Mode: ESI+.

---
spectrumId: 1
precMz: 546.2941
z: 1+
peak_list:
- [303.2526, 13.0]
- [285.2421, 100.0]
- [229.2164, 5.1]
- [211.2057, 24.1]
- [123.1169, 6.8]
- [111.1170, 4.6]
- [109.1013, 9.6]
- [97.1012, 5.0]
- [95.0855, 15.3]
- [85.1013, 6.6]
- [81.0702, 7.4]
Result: Tentatively the lipid SQMG 14:0 (C23H44O11S, [M+NH4]+). Eluted at 9.7 min.
Peaks:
81.0702 C6H9+
85.1013 C6H13+
95.0855 C7H11+
97.1012 C7H13+
109.1013 C8H13+
111.1170 C8H15+
123.1169 C9H15+
211.2057 C14H27O+
229.2164 C14H29O2+
285.2421 C17H33O3+
303.2526 C17H35O4+

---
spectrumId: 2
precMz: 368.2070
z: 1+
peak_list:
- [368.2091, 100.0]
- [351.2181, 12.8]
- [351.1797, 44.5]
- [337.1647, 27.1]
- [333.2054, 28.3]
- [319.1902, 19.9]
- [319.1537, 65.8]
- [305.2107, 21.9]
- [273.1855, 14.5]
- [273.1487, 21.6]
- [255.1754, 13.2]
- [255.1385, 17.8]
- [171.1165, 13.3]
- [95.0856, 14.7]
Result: Neutral losses: NH3 to 351.1797, CH5N to 337.1647. Fragments with one fitting formula: 171.1165 C13H15+, 95.0856 C7H11+. Eluted at 9.8 min.

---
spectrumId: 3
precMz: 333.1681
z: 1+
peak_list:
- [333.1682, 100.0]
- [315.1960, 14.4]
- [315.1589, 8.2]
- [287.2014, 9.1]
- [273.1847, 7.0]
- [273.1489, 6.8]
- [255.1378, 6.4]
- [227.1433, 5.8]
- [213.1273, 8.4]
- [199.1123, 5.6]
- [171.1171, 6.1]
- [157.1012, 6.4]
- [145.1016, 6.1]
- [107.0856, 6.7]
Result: Ion formula C19H25O5+; adduct and structure open. Eluted at 9.3 min.
Peaks:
107.0856 C8H11+
145.1016 C11H13+
157.1012 C12H13+
171.1171 C13H15+
199.1123 C14H15O+
213.1273 C15H17O+
227.1433 C16H19O+
255.1378 C17H19O2+
273.1489 C17H21O3+
315.1589 C19H23O4+
333.1682 C19H25O5+ precursor

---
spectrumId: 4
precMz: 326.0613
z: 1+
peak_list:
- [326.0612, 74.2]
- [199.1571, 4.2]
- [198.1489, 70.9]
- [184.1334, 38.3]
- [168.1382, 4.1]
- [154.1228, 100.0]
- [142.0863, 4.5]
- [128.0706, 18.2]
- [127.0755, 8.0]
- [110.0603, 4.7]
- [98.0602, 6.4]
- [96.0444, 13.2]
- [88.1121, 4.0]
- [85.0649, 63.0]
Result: Fragments with one fitting formula: 128.0706 C6H10NO2+, 98.0602 C5H8NO+, 96.0444 C5H6NO+, 85.0649 C5H9O+. Eluted at 9.2 min.

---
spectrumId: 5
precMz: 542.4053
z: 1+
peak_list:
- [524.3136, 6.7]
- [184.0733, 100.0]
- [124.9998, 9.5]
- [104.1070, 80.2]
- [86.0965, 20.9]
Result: Fragments with one fitting formula: 104.1070 C5H14NO+, 86.0965 C5H12N+. Eluted at 9.7 min.

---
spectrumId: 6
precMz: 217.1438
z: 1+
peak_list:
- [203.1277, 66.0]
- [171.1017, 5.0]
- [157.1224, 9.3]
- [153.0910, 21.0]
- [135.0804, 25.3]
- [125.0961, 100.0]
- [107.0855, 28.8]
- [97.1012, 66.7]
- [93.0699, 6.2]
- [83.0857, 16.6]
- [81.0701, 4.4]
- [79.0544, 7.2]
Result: [M+H]+ of C11H20O4, probably Dimethyl azelate, COC(=O)CCCCCCCC(=O)OC. Class: Fatty Acyls. Eluted at 9.3 min.
Peaks:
79.0544 C6H7+
81.0701 C6H9+
83.0857 C6H11+
93.0699 C7H9+
97.1012 C7H13+
107.0855 C8H11+
125.0961 C8H13O+
135.0804 C9H11O+
153.0910 C9H13O2+
157.1224 C9H17O2+
171.1017 C9H15O3+
203.1277 C10H19O4+
Candidates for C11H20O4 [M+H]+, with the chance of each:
71% Dimethyl azelate, COC(=O)CCCCCCCC(=O)OC
4% 10-Methoxy-10-oxodecanoic acid, COC(=O)CCCCCCCCC(=O)O
25% not listed

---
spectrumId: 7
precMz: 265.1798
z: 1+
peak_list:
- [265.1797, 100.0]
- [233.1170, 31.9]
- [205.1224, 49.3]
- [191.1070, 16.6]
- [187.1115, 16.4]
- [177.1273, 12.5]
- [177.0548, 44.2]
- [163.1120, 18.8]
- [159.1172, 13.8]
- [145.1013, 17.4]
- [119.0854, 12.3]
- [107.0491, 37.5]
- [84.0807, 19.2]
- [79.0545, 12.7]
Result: Fragments with one fitting formula: 163.1120 C11H15O+, 159.1172 C12H15+, 145.1013 C11H13+, 119.0854 C9H11+, 107.0491 C7H7O+, 84.0807 C5H10N+, 79.0545 C6H7+. Eluted at 9.8 min.

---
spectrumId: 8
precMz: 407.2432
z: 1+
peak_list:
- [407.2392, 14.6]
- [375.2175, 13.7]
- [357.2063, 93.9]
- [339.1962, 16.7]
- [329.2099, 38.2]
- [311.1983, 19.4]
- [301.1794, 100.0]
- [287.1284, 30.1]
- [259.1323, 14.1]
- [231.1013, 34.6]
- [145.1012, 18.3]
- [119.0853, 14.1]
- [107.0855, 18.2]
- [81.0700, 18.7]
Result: C23H35O6+; most likely C23H34O6 as [M+H]+. No structure assigned. Eluted at 9.8 min.
Peaks:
81.0700 C6H9+
107.0855 C8H11+
119.0853 C9H11+
145.1012 C11H13+
231.1013 C14H15O3+
259.1323 C16H19O3+
301.1794 C19H25O3+
339.1962 C22H27O3+
357.2063 C22H29O4+
375.2175 C22H31O5+
407.2392 C23H35O6+ precursor

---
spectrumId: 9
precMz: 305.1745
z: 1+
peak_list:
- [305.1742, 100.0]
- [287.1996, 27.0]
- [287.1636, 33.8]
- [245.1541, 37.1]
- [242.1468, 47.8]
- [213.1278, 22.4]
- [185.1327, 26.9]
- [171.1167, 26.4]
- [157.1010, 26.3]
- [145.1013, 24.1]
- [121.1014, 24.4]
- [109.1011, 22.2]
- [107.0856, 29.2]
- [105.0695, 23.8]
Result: Ion formula C18H25O4+; adduct and structure open. Eluted at 9.7 min.
Peaks:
105.0695 C8H9+
107.0856 C8H11+
109.1011 C8H13+
121.1014 C9H13+
145.1013 C11H13+
157.1010 C12H13+
171.1167 C13H15+
185.1327 C14H17+
213.1278 C15H17O+
245.1541 C16H21O2+
287.1636 C18H23O3+
305.1742 C18H25O4+ precursor
Candidates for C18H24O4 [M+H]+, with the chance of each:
19% C=C1CCC(C2CC(=O)OC2=O)C(=O)CCC2C1CC2(C)C
81% not listed

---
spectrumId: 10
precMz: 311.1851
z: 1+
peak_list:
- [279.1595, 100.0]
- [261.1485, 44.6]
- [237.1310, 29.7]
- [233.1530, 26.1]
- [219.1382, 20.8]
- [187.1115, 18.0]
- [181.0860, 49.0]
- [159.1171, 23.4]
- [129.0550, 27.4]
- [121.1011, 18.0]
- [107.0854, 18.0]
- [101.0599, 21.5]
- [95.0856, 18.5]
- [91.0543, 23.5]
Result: C17H27O5+; most likely C17H26O5 as [M+H]+. No structure assigned. Eluted at 9.6 min.
Peaks:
91.0543 C7H7+
95.0856 C7H11+
101.0599 C5H9O2+
107.0854 C8H11+
121.1011 C9H13+
129.0550 C6H9O3+
159.1171 C12H15+
181.0860 C10H13O3+
219.1382 C14H19O2+
233.1530 C15H21O2+
261.1485 C16H21O3+
279.1595 C16H23O4+
Candidates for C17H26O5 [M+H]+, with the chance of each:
19% COC(=O)CCCCc1oc(CCCC(=O)OC)c(C)c1C
9% COC(=O)CCCCCc1oc(CCC(=O)OC)c(C)c1C
72% not listed

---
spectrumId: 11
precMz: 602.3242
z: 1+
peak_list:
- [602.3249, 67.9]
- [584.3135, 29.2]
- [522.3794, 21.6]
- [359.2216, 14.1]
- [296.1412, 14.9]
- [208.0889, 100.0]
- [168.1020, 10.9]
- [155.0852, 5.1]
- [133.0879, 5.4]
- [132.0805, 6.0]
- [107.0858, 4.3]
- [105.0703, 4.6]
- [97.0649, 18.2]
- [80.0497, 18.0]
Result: Neutral losses: H2O to 584.3135. Fragments with one fitting formula: 155.0852 C12H11+, 132.0805 C9H10N+, 97.0649 C6H9O+, 80.0497 C5H6N+. Eluted at 9.9 min.

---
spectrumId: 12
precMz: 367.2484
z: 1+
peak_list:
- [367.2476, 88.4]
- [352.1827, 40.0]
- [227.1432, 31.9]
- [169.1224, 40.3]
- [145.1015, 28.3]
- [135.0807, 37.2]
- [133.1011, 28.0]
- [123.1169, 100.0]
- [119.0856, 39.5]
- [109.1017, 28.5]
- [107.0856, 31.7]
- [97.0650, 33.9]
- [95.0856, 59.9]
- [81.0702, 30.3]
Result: C21H35O5+; most likely C21H34O5 as [M+H]+. No structure assigned. Eluted at 10.0 min.
Peaks:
81.0702 C6H9+
95.0856 C7H11+
97.0650 C6H9O+
107.0856 C8H11+
109.1017 C8H13+
119.0856 C9H11+
123.1169 C9H15+
133.1011 C10H13+
135.0807 C9H11O+
145.1015 C11H13+
169.1224 C10H17O2+
367.2476 C21H35O5+ precursor

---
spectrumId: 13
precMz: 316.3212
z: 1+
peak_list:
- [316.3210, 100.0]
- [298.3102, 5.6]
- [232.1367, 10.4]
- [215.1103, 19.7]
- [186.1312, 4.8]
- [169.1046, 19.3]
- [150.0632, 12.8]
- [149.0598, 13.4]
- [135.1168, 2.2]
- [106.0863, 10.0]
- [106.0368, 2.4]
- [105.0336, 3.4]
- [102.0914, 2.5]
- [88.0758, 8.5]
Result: Ion formula C19H42NO2+; adduct and structure open. Eluted at 9.9 min.

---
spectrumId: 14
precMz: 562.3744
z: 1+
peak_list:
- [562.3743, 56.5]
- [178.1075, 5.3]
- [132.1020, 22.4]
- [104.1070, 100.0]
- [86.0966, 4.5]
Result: [M+H]+ of C32H51NO7; a weak lead is LDGCC 22:6, CCC=CCC=CCC=CCC=CCC=CCC=CCCC(=O)OCC(O)COC(OCC[N+](C)(C)C)C(=O)[O-] or something close to it. Class: Glycerolipids. Eluted at 10.0 min.
Peaks:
86.0966 C5H12N+
104.1070 C5H14NO+
132.1020 C6H14NO2+
178.1075 C7H16NO4+
562.3743 C32H52NO7+ precursor
Candidates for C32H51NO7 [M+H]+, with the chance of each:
67% LDGCC 22:6, CCC=CCC=CCC=CCC=CCC=CCC=CCCC(=O)OCC(O)COC(OCC[N+](C)(C)C)C(=O)[O-]
3% CCC=CCC=CCC=CCC=CCC=CCC=CCCC(=O)OC(CO)COC(OCC[N+](C)(C)C)C(=O)[O-] (in silico)
30% not listed

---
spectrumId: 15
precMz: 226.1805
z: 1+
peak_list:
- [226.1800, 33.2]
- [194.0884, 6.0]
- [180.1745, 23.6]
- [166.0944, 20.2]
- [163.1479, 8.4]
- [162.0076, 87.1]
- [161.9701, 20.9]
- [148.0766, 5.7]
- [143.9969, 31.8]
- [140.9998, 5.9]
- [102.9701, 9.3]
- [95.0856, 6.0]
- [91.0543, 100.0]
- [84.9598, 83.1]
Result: Ion formula C13H24NO2+; adduct and structure open. This scan alone may not settle the call. Eluted at 9.1 min.

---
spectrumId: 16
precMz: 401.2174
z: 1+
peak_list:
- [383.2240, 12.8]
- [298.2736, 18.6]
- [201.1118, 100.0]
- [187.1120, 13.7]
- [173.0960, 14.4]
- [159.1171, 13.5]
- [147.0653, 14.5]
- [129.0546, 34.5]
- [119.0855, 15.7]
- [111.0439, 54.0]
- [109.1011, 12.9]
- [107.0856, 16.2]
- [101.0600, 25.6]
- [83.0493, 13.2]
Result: Possibly a dimer of the ion at 201.1118. Ranked ion formulas (unconfirmed): C20H33O8+, score 0.63. If right, neutral C20H32O8, [M+H]+. Assuming C20H33O8+: fragment formulas: 201.1118 C10H17O4+, 187.1120 C13H15O+, 173.0960 C12H13O+, 159.1171 C12H15+, 147.0653 C6H11O4+, 129.0546 C6H9O3+, 119.0855 C9H11+, 111.0439 C6H7O2+, 109.1011 C8H13+, 107.0856 C8H11+, 101.0600 C5H9O2+, 83.0493 C5H7O+. Eluted at 9.8 min.

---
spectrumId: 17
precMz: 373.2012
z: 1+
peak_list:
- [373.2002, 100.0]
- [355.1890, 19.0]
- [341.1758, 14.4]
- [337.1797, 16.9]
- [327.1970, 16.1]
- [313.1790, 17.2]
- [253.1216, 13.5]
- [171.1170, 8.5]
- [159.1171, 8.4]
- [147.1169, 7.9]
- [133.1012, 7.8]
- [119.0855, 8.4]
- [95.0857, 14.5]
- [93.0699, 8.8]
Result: Ion formula C22H29O5+; adduct and structure open. Eluted at 9.1 min.
Peaks:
93.0699 C7H9+
95.0857 C7H11+
119.0855 C9H11+
133.1012 C10H13+
147.1169 C11H15+
159.1171 C12H15+
171.1170 C13H15+
253.1216 C17H17O2+
313.1790 C20H25O3+
337.1797 C22H25O3+
341.1758 C21H25O4+
373.2002 C22H29O5+ precursor

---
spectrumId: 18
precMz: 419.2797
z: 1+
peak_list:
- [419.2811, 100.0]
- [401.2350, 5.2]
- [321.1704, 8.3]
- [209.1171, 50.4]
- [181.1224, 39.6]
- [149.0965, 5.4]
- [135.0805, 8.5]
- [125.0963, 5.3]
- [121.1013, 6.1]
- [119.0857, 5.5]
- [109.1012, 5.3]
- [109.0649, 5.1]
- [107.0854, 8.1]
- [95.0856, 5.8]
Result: [M+H]+ of C25H38O5; probably smenopyrone, CCc1oc(C(C)C(O)C(C)C2=C(C)C(=O)C(C)C(C(C)CC)O2)c(C)c(=O)c1C or a near isomer. Class: Prenol lipids. Eluted at 10.0 min.
Peaks:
95.0856 C7H11+
107.0854 C8H11+
109.0649 C7H9O+
109.1012 C8H13+
119.0857 C9H11+
121.1013 C9H13+
125.0963 C8H13O+
135.0805 C9H11O+
149.0965 C10H13O+
181.1224 C11H17O2+
209.1171 C12H17O3+
321.1704 C18H25O5+
419.2811 C25H39O5+ precursor
Candidates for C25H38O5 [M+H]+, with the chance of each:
38% smenopyrone, CCc1oc(C(C)C(O)C(C)C2=C(C)C(=O)C(C)C(C(C)CC)O2)c(C)c(=O)c1C
62% not listed

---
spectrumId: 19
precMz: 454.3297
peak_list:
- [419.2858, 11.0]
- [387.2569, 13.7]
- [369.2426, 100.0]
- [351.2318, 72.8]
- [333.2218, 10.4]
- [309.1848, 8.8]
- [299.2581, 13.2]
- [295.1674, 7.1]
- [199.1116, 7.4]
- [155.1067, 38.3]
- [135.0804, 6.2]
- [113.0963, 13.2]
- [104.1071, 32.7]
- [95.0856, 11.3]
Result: Ion formula C22H49NO6P+; adduct and structure open. This scan alone may not settle the call. Eluted at 9.8 min.

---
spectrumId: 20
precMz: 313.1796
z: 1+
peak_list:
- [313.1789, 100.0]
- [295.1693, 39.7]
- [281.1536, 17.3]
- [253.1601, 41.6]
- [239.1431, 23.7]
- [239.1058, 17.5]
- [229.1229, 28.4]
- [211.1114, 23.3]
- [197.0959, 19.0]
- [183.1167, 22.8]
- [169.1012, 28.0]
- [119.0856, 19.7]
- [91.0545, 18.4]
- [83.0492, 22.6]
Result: Ion formula C20H25O3+; adduct and structure open. Eluted at 9.5 min.
Peaks:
83.0492 C5H7O+
91.0545 C7H7+
119.0856 C9H11+
169.1012 C13H13+
183.1167 C14H15+
197.0959 C14H13O+
211.1114 C15H15O+
229.1229 C15H17O2+
239.1058 C16H15O2+
239.1431 C17H19O+
281.1536 C19H21O2+
295.1693 C20H23O2+
313.1789 C20H25O3+ precursor

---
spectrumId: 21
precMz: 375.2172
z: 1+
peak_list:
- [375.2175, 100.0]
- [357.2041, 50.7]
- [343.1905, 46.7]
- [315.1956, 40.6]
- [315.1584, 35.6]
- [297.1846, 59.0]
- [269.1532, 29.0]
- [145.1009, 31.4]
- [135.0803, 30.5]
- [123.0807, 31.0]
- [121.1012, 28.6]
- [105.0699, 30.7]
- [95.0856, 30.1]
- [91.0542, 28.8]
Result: C22H31O5+; most likely C22H30O5 as [M+H]+. No structure assigned. Eluted at 9.4 min.
Peaks:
91.0542 C7H7+
95.0856 C7H11+
105.0699 C8H9+
121.1012 C9H13+
123.0807 C8H11O+
135.0803 C9H11O+
145.1009 C11H13+
269.1532 C18H21O2+
297.1846 C20H25O2+
315.1584 C19H23O4+
315.1956 C20H27O3+
343.1905 C21H27O4+
375.2175 C22H31O5+ precursor
Candidates, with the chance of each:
25% COC1=CC(C)C2CC3OC(=O)CC4C(C)=C(OC)CC(C2(C)C1=O)C34C as [M+H]+
3% Nigakilactone B, COC1=CC(C)C2CC3OC(=O)CC4C(C)C(OC)C(O)C(C2(C)C1=O)C34C as [M+H-H2O]+
72% not listed

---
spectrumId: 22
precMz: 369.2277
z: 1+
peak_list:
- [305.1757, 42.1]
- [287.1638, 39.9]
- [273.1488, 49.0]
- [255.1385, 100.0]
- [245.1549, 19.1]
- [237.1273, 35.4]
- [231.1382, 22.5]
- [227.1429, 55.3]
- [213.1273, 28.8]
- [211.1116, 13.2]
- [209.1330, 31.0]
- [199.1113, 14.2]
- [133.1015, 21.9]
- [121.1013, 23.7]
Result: C20H33O6+; most likely C20H32O6 as [M+H]+. No structure assigned. Eluted at 9.2 min.
Peaks:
121.1013 C9H13+
133.1015 C10H13+
199.1113 C14H15O+
237.1273 C17H17O+
255.1385 C17H19O2+
273.1488 C17H21O3+
287.1638 C18H23O3+
305.1757 C18H25O4+

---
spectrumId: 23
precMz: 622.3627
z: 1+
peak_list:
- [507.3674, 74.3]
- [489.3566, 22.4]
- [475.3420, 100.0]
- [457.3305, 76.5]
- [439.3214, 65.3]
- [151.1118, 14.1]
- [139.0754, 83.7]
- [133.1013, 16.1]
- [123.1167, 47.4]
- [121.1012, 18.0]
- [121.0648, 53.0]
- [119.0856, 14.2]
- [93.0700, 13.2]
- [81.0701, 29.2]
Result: Tentative composition C30H56NO10S+. Eluted at 9.3 min.
Peaks:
81.0701 C6H9+
93.0700 C7H9+
119.0856 C9H11+
121.0648 C8H9O+
121.1012 C9H13+
123.1167 C9H15+
133.1013 C10H13+
139.0754 C8H11O2+
151.1118 C10H15O+
439.3214 C29H43O3+
457.3305 C29H45O4+
475.3420 C29H47O5+

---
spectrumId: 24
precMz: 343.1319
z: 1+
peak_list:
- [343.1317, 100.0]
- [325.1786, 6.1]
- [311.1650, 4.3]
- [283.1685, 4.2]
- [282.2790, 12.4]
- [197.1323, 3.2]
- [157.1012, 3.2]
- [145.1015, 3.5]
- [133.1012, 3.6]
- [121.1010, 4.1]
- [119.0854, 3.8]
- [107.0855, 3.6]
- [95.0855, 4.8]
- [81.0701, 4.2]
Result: Fragments with one fitting formula: 157.1012 C12H13+, 145.1015 C11H13+, 133.1012 C10H13+, 121.1010 C9H13+, 119.0854 C9H11+, 107.0855 C8H11+, 95.0855 C7H11+, 81.0701 C6H9+. Eluted at 10.0 min.

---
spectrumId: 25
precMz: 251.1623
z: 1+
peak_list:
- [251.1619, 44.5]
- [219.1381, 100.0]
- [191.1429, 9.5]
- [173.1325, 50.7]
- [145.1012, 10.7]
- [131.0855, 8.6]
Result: Ion formula C13H24NaO3+; adduct and structure open. Another ion of the same compound would help confirm this. Eluted at 9.6 min.

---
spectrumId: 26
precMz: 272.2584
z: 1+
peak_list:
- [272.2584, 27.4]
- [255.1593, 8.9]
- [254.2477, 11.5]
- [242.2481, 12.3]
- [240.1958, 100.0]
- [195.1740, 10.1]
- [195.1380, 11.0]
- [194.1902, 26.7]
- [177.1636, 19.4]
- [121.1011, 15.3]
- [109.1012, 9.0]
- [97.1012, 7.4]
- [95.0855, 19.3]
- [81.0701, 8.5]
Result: Tentative composition C16H34NO2+. Eluted at 9.6 min.
Peaks:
81.0701 C6H9+
95.0855 C7H11+
97.1012 C7H13+
109.1012 C8H13+
121.1011 C9H13+
177.1636 C13H21+
194.1902 C13H24N+
195.1740 C13H23O+
242.2481 C15H32NO+
254.2477 C16H32NO+
272.2584 C16H34NO2+ precursor

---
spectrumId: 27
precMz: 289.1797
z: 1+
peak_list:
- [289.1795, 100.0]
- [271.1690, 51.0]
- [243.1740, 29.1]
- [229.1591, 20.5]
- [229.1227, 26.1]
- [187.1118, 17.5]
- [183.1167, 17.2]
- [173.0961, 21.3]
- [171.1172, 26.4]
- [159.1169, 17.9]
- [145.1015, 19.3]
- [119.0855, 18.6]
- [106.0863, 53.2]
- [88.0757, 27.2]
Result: Ion formula C18H25O3+; adduct and structure open. Eluted at 9.7 min.
Peaks:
119.0855 C9H11+
145.1015 C11H13+
159.1169 C12H15+
171.1172 C13H15+
173.0961 C12H13O+
183.1167 C14H15+
187.1118 C13H15O+
229.1227 C15H17O2+
229.1591 C16H21O+
243.1740 C17H23O+
271.1690 C18H23O2+
289.1795 C18H25O3+ precursor

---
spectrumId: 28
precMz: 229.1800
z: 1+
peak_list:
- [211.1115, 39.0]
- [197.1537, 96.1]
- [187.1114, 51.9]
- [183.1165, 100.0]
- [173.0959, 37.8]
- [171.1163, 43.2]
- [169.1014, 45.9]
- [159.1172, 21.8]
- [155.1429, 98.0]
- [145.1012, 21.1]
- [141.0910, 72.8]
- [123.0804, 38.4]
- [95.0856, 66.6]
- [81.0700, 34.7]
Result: Tentative composition C13H25O3+. The call may need more than this one scan. Eluted at 9.6 min.
Peaks:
81.0700 C6H9+
95.0856 C7H11+
123.0804 C8H11O+
141.0910 C8H13O2+
145.1012 C11H13+
155.1429 C10H19O+
159.1172 C12H15+
197.1537 C12H21O2+

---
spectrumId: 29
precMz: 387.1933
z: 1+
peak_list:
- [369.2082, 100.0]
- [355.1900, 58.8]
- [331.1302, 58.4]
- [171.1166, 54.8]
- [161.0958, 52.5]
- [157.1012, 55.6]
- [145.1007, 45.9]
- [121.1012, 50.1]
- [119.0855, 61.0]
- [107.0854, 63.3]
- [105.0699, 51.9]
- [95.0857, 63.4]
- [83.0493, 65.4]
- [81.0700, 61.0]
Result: C21H32KO4+; most likely C21H32O4 as [M+K]+. No structure assigned. Eluted at 9.6 min.
Peaks:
81.0700 C6H9+
83.0493 C5H7O+
95.0857 C7H11+
105.0699 C8H9+
107.0854 C8H11+
119.0855 C9H11+
121.1012 C9H13+
145.1007 C11H13+
157.1012 C12H13+
161.0958 C11H13O+
171.1166 C13H15+
331.1302 C17H24KO4+

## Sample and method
Source given for the study: environmental samples
Acquired on: Q Exactive
Study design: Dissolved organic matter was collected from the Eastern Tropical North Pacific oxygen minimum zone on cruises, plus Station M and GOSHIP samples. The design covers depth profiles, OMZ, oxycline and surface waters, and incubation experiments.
Extract: solid phase extraction (PPL), methanol
Method: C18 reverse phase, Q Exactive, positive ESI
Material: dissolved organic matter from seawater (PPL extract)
Title: Lab ETNP 2017 and 2018
